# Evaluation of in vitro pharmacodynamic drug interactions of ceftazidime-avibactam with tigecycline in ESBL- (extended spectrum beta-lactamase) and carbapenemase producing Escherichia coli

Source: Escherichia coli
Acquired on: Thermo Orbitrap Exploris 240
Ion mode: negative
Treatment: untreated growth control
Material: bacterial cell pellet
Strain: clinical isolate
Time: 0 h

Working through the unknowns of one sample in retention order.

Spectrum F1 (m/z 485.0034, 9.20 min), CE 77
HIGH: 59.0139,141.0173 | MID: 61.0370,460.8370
Probably not a sample metabolite as such: salt cluster ion, C12H18O12Na4K-. A better scan would help confirm this.

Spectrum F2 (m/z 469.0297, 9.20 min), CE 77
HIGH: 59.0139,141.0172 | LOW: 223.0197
Probably not a sample metabolite as such: salt cluster ion, C12H18O12Na5-.

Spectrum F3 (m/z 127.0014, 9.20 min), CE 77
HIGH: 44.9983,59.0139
Probably not a sample metabolite as such: salt cluster ion, C3H4O4Na-.

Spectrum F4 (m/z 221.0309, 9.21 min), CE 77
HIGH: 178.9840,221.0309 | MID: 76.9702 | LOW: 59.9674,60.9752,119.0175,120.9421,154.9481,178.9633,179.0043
Reads as inorganic or metal-containing ion.

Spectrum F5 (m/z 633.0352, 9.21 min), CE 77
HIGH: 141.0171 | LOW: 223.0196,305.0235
Probably not a sample metabolite as such: salt cluster ion, C16H24O16Na7-.

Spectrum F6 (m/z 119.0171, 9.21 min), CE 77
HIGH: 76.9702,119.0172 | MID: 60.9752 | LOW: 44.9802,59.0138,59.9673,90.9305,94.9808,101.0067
Ion formula probably C4H7O2S-.
Annotated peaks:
- 119.0172 precursor
- 101.0067 C4H5OS- loss of H2O
- 76.9702 CHO2S- loss of C3H6
- 60.9752 CHOS- loss of C3H6O

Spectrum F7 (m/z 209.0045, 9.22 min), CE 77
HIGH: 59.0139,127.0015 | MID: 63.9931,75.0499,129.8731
Probably not a sample metabolite as such: salt cluster ion, C5H7O6Na2-.

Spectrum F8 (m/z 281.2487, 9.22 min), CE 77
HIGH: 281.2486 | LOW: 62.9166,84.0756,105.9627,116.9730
Composition C18H33O2-; not identified further.
